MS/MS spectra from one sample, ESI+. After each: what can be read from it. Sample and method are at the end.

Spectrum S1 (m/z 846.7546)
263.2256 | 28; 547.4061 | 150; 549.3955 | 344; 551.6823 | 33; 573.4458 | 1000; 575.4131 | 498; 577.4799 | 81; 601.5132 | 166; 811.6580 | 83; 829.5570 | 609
Ion formula probably C53H100NO6+. This scan alone may not settle the call. Some main peaks are unassigned, so the spectrum may be mixed. Eluted at 27.2 min.

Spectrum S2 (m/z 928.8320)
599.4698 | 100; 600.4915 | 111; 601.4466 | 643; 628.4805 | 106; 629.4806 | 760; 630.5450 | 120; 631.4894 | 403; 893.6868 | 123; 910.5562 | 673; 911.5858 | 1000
Ion formula probably C59H110NO6+. Some main peaks are unassigned, so the spectrum may be mixed. Eluted at 27.4 min.

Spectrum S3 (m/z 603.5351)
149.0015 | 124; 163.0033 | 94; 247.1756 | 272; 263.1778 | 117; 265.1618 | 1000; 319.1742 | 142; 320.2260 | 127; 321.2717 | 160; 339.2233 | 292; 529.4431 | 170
Ion formula probably C39H71O4+. Some main peaks are unassigned, so the spectrum may be mixed. Eluted at 27.4 min.

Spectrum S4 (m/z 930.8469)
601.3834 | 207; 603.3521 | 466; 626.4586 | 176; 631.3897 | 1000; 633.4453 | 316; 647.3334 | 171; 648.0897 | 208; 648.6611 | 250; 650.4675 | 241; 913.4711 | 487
Ion formula probably C59H110NO6+. The selected precursor is its M+2 isotope peak. Eluted at 27.4 min.

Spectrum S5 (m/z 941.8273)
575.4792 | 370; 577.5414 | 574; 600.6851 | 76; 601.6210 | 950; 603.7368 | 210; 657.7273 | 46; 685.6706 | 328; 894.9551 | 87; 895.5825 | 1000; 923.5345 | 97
Ion formula probably C59H109N2O6+. This ion alone may not settle the call. Eluted at 27.5 min.
Fragment ions: 575.4792 = C35H63N2O4+; 577.5414 = C40H69N2+; 657.7273 = C47H93+; 685.6706 = C43H89O5+

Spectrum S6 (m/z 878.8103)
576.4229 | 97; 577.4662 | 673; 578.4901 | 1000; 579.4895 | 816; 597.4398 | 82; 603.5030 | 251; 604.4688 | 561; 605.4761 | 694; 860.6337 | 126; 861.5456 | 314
Ion formula probably C55H108NO6+. This scan alone may not settle the call. Some main peaks are unassigned, so the spectrum may be mixed. Eluted at 27.6 min.

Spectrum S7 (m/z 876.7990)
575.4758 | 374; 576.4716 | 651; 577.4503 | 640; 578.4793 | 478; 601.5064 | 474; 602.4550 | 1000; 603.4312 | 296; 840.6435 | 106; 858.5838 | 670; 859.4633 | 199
Ion formula probably C55H106NO6+. This scan alone may not settle the call. Some main peaks are unassigned, so the spectrum may be mixed. Eluted at 27.7 min.

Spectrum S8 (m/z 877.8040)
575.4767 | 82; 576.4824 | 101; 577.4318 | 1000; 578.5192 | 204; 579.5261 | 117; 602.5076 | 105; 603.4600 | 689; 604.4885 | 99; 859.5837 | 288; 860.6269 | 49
Ion formula probably C55H106NO6+. The selected precursor is its M+1 isotope peak. Eluted at 27.7 min.

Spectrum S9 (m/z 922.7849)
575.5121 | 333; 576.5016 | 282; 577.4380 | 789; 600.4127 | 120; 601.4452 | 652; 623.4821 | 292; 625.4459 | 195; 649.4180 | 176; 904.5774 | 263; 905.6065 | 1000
Ion formula probably C59H104NO6+. Eluted at 27.8 min.
Fragment ions: 576.5016 = C36H66NO4+; 601.4452 = C37H61O6+; 625.4459 = C39H61O6+

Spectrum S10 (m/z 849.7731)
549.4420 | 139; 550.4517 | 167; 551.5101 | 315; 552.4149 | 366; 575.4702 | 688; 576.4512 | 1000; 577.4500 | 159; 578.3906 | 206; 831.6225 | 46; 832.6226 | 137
Ion formula probably C53H102NO6+. The selected precursor is its M+1 isotope peak. Eluted at 27.8 min.

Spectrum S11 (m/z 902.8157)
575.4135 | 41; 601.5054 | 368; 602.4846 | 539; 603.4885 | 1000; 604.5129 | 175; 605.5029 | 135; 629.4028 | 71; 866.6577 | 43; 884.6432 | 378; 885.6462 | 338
Ion formula probably C57H108NO6+. Eluted at 27.8 min.

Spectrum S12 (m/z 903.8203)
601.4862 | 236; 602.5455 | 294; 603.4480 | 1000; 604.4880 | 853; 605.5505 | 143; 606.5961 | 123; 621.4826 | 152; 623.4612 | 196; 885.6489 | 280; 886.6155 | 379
Ion formula probably C57H108NO6+. The selected precursor is its M+1 isotope peak. Eluted at 27.8 min.

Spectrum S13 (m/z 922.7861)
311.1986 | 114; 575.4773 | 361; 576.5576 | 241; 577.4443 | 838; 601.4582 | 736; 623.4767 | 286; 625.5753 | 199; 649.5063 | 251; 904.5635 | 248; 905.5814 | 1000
Ion formula probably C59H104NO6+. Some main peaks are unassigned, so the spectrum may be mixed. Eluted at 27.9 min.

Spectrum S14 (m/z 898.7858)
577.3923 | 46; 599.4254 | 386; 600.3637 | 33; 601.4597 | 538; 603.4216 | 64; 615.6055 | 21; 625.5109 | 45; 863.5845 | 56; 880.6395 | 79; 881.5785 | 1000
Ion formula probably C57H104NO6+. Some main peaks are unassigned, so the spectrum may be mixed. Eluted at 27.9 min.

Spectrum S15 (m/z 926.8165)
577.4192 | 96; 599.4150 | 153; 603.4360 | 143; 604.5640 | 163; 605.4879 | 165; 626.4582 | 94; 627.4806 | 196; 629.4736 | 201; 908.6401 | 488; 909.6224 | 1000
Ion formula probably C59H108NO6+. Some main peaks are unassigned, so the spectrum may be mixed. Eluted at 28.1 min.

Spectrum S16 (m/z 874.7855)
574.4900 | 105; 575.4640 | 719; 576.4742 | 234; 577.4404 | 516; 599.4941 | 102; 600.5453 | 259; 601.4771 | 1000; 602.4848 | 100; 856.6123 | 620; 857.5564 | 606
Ion formula probably C55H104NO6+. This scan alone may not settle the call. Some main peaks are unassigned, so the spectrum may be mixed. Eluted at 28.1 min.

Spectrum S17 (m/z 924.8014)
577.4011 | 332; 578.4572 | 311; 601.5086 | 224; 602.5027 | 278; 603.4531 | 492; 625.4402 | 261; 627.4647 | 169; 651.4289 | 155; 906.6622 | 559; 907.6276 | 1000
Ion formula probably C59H106NO6+. Some main peaks are unassigned, so the spectrum may be mixed. Eluted at 28.2 min.

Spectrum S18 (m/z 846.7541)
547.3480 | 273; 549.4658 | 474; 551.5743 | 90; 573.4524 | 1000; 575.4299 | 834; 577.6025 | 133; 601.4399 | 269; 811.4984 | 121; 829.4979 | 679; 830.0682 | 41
Ion formula probably C53H100NO6+. Some main peaks are unassigned, so the spectrum may be mixed. Eluted at 28.3 min.

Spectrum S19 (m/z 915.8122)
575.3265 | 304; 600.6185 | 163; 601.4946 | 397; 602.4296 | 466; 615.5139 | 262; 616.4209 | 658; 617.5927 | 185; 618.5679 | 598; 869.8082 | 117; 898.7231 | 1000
Ion formula probably C57H107N2O6+. This ion alone may not settle the call. Some main peaks are unassigned, so the spectrum may be mixed. Eluted at 28.3 min.

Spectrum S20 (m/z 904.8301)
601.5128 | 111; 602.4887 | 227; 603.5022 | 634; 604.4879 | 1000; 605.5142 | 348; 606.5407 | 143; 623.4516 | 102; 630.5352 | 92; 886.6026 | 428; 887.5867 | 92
Ion formula probably C57H110NO6+. This scan alone may not settle the call. Some main peaks are unassigned, so the spectrum may be mixed. Eluted at 28.3 min.

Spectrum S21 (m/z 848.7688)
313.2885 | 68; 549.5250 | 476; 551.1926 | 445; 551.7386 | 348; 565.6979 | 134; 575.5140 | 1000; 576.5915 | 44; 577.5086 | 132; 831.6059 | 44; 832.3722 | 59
Ion formula probably C53H102NO6+. This scan alone may not settle the call. Eluted at 28.4 min.
Fragment ions: 313.2885 = C23H37+; 549.5250 = C36H69O3+

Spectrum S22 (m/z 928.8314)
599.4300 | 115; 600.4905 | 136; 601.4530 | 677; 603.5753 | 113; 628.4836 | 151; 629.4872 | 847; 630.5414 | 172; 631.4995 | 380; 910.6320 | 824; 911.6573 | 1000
Ion formula probably C59H110NO6+. Some main peaks are unassigned, so the spectrum may be mixed. Eluted at 28.5 min.

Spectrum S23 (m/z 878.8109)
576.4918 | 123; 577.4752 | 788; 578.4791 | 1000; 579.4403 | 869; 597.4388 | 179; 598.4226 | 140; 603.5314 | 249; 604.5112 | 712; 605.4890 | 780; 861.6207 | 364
Ion formula probably C55H106NO6+. The selected precursor is its M+2 isotope peak. Eluted at 28.6 min.

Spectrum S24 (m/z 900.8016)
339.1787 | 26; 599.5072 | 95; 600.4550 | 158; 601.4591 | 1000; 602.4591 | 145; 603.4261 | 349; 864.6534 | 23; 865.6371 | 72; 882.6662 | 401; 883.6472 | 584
Ion formula probably C57H106NO6+. Some main peaks are unassigned, so the spectrum may be mixed. Eluted at 28.7 min.

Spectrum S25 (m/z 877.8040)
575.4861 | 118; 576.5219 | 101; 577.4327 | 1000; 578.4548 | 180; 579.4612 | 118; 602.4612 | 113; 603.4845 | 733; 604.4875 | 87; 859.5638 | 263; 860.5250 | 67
Ion formula probably C55H106NO6+. The selected precursor is its M+1 isotope peak. Eluted at 28.8 min.

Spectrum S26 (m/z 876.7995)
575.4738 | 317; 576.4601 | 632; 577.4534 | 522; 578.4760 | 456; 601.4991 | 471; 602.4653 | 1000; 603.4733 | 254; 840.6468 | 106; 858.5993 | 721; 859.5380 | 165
Ion formula probably C55H106NO6+. This scan alone may not settle the call. Some main peaks are unassigned, so the spectrum may be mixed. Eluted at 28.8 min.

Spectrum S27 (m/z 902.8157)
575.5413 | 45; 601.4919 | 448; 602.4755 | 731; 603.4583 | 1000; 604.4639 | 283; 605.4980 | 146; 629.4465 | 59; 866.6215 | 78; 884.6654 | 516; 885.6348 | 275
Ion formula probably C57H108NO6+. Some main peaks are unassigned, so the spectrum may be mixed. Eluted at 28.9 min.

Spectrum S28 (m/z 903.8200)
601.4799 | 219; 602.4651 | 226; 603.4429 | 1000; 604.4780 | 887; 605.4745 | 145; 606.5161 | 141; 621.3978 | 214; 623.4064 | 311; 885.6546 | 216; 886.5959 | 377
Ion formula probably C57H108NO6+. The selected precursor is its M+1 isotope peak. Eluted at 28.9 min.

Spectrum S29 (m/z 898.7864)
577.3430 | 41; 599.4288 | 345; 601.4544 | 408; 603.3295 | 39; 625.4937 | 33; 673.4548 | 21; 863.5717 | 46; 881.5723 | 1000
Ion formula probably C57H104NO6+. Some main peaks are unassigned, so the spectrum may be mixed. Eluted at 29.0 min.

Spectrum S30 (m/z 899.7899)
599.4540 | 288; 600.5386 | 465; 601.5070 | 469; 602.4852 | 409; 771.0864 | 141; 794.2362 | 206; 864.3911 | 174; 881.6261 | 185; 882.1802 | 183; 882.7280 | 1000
Ion formula probably C57H104NO6+. The selected precursor is its M+1 isotope peak. Eluted at 29.0 min.

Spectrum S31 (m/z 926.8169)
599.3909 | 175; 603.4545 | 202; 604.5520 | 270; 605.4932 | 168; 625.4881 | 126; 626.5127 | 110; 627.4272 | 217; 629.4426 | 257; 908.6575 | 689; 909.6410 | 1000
Ion formula probably C59H108NO6+. Some main peaks are unassigned, so the spectrum may be mixed. Eluted at 29.1 min.

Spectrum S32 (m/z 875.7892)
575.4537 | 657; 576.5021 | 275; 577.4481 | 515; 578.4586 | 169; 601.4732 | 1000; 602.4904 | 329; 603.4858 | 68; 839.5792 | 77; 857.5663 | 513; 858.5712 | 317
Ion formula probably C55H104NO6+. The selected precursor is its M+1 isotope peak. Eluted at 29.2 min.

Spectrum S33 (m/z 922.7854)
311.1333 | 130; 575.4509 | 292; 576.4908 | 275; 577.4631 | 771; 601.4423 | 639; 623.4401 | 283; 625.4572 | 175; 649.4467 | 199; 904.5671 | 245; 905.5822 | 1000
Ion formula probably C59H104NO6+. Eluted at 29.2 min.
Fragment ions: 577.4631 = C39H61O3+; 601.4423 = C37H61O6+

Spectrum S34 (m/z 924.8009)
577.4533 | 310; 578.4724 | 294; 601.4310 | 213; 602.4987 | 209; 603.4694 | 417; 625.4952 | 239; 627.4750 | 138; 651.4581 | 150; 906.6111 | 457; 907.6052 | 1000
Ion formula probably C59H106NO6+. Some main peaks are unassigned, so the spectrum may be mixed. Eluted at 29.3 min.

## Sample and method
Sample origin: Mus musculus
Mass spectrometer: LTQ-FT Thermo Scientific
Study design: Lipid droplets were isolated from hepatocytes of mice that were fed normal chow, fasted, or fed a high-fat diet. Lipidomic profiles of triacylglycerols and phospholipids were compared to see how nutritional stress changes the lipid droplet lipidome.
Sample metadata: material: hepatocyte lipid droplets; method: phospholipid positive mode LC-MS, FT-ICR; treatment: fasted, normal chow diet; genotype: wild type
Project: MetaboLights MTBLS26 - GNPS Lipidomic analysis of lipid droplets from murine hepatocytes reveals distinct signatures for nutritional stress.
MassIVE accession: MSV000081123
